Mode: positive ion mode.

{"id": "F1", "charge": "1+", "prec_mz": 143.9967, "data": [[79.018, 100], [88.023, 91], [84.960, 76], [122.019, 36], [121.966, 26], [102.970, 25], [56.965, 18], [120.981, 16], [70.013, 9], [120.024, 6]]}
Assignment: Small ions: 79.018 C5H3O+. No confident formula. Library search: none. Eluted at 4.3 min.

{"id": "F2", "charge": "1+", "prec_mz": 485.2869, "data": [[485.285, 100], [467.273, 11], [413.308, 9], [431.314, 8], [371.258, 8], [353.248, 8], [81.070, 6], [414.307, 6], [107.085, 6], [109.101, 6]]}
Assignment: Best ion formula, uncertain: C27H42NaO6+. This scan alone may not settle the call. Eluted at 4.3 min.

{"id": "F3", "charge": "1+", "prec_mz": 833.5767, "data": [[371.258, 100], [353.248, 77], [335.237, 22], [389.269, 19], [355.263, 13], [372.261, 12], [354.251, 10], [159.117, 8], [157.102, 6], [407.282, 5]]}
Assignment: Small ions: 159.117 C12H15+, 157.102 C12H13+. No confident formula. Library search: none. Eluted at 4.3 min.

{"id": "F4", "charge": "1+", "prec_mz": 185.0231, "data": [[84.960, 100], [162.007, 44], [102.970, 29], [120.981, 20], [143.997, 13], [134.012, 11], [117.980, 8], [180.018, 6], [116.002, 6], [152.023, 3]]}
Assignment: Reads as calcium adduct ion (CaC5H9N2O3+). Eluted at 4.3 min.

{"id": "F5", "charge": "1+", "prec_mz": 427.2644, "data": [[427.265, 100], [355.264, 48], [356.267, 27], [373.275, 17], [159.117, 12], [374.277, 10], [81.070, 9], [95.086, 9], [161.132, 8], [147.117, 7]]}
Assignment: Small ions: 161.132 C12H17+, 159.117 C12H15+, 147.117 C11H15+, 95.086 C7H11+, 81.070 C6H9+. No confident formula. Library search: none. Eluted at 4.4 min.

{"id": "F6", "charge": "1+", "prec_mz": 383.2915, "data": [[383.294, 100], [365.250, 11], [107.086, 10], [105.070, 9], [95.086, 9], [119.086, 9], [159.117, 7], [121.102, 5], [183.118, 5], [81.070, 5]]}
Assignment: Small ions: 159.117 C12H15+, 119.086 C9H11+, 107.086 C8H11+, 105.070 C8H9+, 95.086 C7H11+. No confident formula. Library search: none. Eluted at 4.4 min.

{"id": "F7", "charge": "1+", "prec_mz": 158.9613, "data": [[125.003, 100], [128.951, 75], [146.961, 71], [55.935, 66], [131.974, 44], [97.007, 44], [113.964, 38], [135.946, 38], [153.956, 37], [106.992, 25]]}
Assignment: Likely inorganic or metal-containing ion. Eluted at 4.4 min.

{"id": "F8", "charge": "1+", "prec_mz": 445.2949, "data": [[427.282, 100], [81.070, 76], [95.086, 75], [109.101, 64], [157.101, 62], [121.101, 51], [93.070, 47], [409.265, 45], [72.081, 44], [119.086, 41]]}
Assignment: The ion is C27H41O5+. Eluted at 4.4 min.

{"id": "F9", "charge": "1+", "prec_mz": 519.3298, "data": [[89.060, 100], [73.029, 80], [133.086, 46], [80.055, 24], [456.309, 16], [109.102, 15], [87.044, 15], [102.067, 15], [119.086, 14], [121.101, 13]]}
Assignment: Small ions: 133.086 C6H13O3+, 109.102 C8H13+, 89.060 C4H9O2+, 87.044 C4H7O2+, 73.029 C3H5O2+. No confident formula. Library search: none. Eluted at 4.4 min.

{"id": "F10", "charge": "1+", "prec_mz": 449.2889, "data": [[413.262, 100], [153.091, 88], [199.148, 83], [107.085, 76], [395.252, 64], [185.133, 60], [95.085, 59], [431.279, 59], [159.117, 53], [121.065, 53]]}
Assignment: Neutral losses: H2O to 431.279. The ion is C26H41O6+. Eluted at 4.4 min.

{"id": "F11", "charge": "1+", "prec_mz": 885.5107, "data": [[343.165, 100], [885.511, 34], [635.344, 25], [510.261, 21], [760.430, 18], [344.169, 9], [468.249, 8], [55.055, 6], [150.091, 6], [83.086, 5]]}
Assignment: Small ions: 150.091 C9H12NO+, 83.086 C6H11+, 55.055 C4H7+. No confident formula. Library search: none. Eluted at 4.4 min.

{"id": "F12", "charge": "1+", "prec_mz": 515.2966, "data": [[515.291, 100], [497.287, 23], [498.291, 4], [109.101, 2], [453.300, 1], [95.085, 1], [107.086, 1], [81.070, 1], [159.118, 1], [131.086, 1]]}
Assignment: Neutral losses: H2O to 497.287. Small ions: 131.086 C10H11+, 109.101 C8H13+, 107.086 C8H11+, 95.085 C7H11+, 81.070 C6H9+. Candidate ion formulas, none certain: C25H43N2O9+, score 0.69. If right, neutral C25H42N2O9, [M+H]+. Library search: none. Eluted at 4.4 min.

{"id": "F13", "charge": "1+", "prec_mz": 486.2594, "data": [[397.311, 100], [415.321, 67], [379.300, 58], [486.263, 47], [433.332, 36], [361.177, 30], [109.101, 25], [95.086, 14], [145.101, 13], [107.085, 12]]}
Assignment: Small ions: 145.101 C11H13+, 109.101 C8H13+, 107.085 C8H11+, 95.086 C7H11+. No confident formula. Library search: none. Eluted at 4.4 min.

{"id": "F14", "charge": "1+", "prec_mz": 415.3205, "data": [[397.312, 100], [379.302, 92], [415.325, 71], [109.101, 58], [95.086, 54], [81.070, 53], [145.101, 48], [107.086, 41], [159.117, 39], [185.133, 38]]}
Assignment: Small ions: 145.101 C11H13+, 109.101 C8H13+, 107.086 C8H11+, 95.086 C7H11+, 81.070 C6H9+. No confident formula. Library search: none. Eluted at 4.4 min.

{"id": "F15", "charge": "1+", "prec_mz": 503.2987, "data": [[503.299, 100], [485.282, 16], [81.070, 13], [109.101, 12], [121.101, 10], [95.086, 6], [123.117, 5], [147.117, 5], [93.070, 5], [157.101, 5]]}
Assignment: Small ions: 123.117 C9H15+, 121.101 C9H13+, 109.101 C8H13+, 95.086 C7H11+, 81.070 C6H9+. No confident formula. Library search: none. Eluted at 4.5 min.

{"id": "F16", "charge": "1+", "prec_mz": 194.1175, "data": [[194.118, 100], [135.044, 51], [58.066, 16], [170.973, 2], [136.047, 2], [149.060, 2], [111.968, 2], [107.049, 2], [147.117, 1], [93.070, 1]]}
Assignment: Neutral losses: C3H9N to 135.044. [M]+ of C11H16NO2; best candidate, uncertain: (4-carboxyphenyl)methyl-trimethylazanium, C[N+](C)(C)Cc1ccc(C(=O)O)cc1. Eluted at 4.5 min.
Candidates for C11H16NO2 [M]+, with the chance of each: (4-carboxyphenyl)methyl-trimethylazanium, C[N+](C)(C)Cc1ccc(C(=O)O)cc1: 0.58; (3-carboxyphenyl)methyl-trimethylazanium, C[N+](C)(C)Cc1cccc(C(=O)O)c1: 0.06; none of these: 0.36

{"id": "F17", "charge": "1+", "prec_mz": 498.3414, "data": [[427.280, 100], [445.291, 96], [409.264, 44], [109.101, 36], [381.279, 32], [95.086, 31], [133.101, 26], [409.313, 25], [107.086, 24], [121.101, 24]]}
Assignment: Best ion formula, uncertain: C27H48NO7+. This scan alone may not settle the call. Eluted at 4.5 min.
Candidates for C27H44O7 [M+NH4]+, with the chance of each: Ecdysterone, CC(C)(O)CCC(O)C(C)(O)C1CCC2(O)C3=CC(=O)C4CC(O)C(O)CC4(C)C3CCC12C: 0.23; none of these: 0.77

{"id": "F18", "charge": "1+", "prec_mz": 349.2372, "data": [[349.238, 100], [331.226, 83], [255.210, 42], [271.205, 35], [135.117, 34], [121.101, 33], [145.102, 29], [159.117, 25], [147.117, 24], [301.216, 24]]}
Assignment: Neutral losses: H2O to 331.226. The ion is C21H33O4+. This scan alone may not settle the call. Eluted at 4.5 min.

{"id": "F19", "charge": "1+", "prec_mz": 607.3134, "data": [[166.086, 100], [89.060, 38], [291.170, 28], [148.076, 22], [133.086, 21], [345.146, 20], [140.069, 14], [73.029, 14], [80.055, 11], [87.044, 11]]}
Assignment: Likely formula C33H42N4O7 ([M+H]+, ion C33H43N4O7+). Eluted at 4.5 min.

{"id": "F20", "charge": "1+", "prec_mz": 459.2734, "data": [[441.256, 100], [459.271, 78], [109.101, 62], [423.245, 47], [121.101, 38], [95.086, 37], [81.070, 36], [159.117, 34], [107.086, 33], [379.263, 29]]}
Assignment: The ion is C27H39O6+. Eluted at 4.5 min.

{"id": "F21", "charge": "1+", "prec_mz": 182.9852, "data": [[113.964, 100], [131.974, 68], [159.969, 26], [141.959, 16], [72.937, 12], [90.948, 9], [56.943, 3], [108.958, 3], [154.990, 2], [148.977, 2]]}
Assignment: Likely inorganic or metal-containing ion. Eluted at 4.5 min.

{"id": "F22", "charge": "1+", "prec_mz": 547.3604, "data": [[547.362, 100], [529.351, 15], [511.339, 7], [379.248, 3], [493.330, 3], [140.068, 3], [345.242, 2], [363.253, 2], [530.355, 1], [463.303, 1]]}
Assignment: Neutral losses: H2O to 529.351, 2 H2O to 511.339, 3 H2O to 493.330. Likely formula C30H52O7 ([M+Na]+, ion C30H52NaO7+). Eluted at 4.5 min.

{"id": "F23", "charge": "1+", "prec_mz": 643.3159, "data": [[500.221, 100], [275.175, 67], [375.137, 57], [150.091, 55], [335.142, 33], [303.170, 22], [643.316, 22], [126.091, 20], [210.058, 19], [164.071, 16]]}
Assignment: Likely formula C33H46N4O7S ([M+H]+, ion C33H47N4O7S+). Eluted at 4.5 min.

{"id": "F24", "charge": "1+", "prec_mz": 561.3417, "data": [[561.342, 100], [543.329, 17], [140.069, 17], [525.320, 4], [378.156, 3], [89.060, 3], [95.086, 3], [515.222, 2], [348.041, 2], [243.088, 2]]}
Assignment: Neutral losses: 2 H2O to 525.320. Best ion formula, uncertain: C32H49O8+. Eluted at 4.5 min.

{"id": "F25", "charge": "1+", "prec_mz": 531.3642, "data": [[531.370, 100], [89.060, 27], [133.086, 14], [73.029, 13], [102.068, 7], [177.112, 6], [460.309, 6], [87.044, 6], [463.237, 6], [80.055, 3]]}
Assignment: Small ions: 133.086 C6H13O3+, 89.060 C4H9O2+, 87.044 C4H7O2+, 73.029 C3H5O2+. Candidate ion formulas, none certain: C27H51N2O8+, score 0.21. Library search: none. Eluted at 4.5 min.

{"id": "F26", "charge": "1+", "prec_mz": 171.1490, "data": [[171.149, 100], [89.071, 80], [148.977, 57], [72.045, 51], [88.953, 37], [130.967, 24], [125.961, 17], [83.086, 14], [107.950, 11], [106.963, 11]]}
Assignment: The ion is C9H19N2O+. Eluted at 4.5 min.

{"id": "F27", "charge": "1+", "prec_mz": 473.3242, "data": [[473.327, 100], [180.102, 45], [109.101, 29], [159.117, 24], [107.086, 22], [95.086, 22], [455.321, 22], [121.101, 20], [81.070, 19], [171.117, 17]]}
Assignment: Best ion formula, uncertain: C29H45O5+. This scan alone may not settle the call. Eluted at 4.5 min.
Candidates for C29H44O5 [M+H]+, with the chance of each: Camphoratin B, C=C(CCC(C)C1CCC2C3=C(C(=O)CC21C)C1(C)CCC(O)C(C)C1CC3O)C(C)C(=O)O: 0.21; none of these: 0.79

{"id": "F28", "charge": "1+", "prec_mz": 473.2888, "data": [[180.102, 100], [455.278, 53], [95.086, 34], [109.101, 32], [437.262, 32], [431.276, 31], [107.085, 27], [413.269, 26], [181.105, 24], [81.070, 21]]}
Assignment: Neutral losses: H2O to 455.278, C2H4O2 to 413.269. Best ion formula, uncertain: C28H41O6+. Eluted at 4.5 min.

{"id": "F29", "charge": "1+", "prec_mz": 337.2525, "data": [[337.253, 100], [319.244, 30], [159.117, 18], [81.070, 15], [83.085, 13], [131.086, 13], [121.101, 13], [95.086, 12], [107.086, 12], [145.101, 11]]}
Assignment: The ion is C24H33O+. This scan alone may not settle the call. Eluted at 4.5 min.

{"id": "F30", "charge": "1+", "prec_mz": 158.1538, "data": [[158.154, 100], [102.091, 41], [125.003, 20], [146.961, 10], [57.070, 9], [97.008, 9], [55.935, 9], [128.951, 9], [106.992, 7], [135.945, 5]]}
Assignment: Neutral losses: C4H8 to 102.091. Likely formula C9H19NO ([M+H]+, ion C9H20NO+). Eluted at 4.6 min.

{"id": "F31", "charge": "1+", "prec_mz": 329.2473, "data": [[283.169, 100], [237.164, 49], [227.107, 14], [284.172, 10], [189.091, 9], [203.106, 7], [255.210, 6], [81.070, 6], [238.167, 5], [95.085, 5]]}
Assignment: The ion is C22H33O2+. This ion alone may not settle the call. Much of the strong signal is not assigned to this ion. Eluted at 4.6 min.

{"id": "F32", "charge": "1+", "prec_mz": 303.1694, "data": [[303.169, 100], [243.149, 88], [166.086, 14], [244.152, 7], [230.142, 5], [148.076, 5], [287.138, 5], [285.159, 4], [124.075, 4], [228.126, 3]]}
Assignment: Neutral losses: C2H4O2 to 243.149. Tentatively CCC1=C(C)C(=O)NC1=Cc1[nH]c(C)c(CCC(=O)O)c1C or a related isomer (C17H22N2O3, [M+H]+). Eluted at 4.6 min.
Candidates for C17H22N2O3 [M+H]+, with the chance of each: CCC1=C(C)C(=O)NC1=Cc1[nH]c(C)c(CCC(=O)O)c1C: 0.29; CCC1=C(CC)C(=Cc2[nH]cc(CCC(=O)O)c2C)NC1=O: 0.05; CCC1=C(C)C(=O)NC1=Cc1cc(C)c(CCCC(=O)O)[nH]1: 0.04; none of these: 0.62

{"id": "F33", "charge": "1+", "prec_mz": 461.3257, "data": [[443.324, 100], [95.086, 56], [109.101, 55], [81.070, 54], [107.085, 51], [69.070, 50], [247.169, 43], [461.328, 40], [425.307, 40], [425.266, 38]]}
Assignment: Best ion formula, uncertain: C28H45O5+. Eluted at 4.6 min.

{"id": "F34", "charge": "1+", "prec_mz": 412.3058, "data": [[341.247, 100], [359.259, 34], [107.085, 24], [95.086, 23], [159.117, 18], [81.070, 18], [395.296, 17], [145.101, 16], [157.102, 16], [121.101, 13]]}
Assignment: [M+NH4]+ of C23H38O5; probably Norcholic acid, CC(CC(=O)O)C1CCC2C3C(O)CC4CC(O)CCC4(C)C3CC(O)C12C or a near isomer. Eluted at 4.6 min.
Candidates for C23H38O5 [M+NH4]+, with the chance of each: Norcholic acid, CC(CC(=O)O)C1CCC2C3C(O)CC4CC(O)CCC4(C)C3CC(O)C12C: 0.13; CC(CCC(=O)O)C1CCC2C1C(O)CC1C2C(O)CC2CC(O)CCC21C: 0.06; Noravicholic acid, CC(CC(=O)O)C1C(O)CC2C3C(O)CC4CC(O)CCC4(C)C3CCC21C: 0.04; CC(CCC(=O)O)C1CCC2C3C(O)CC4CC(O)CCC4C3CC(O)C12C: 0.04; CC12CCC(O)CC1CC(O)C1C2CC(O)C2(C)C(CCCC(=O)O)CCC12: 0.04; none of these: 0.69

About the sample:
Organism or sample type: Rattus norvegicus
MS platform: maXis
This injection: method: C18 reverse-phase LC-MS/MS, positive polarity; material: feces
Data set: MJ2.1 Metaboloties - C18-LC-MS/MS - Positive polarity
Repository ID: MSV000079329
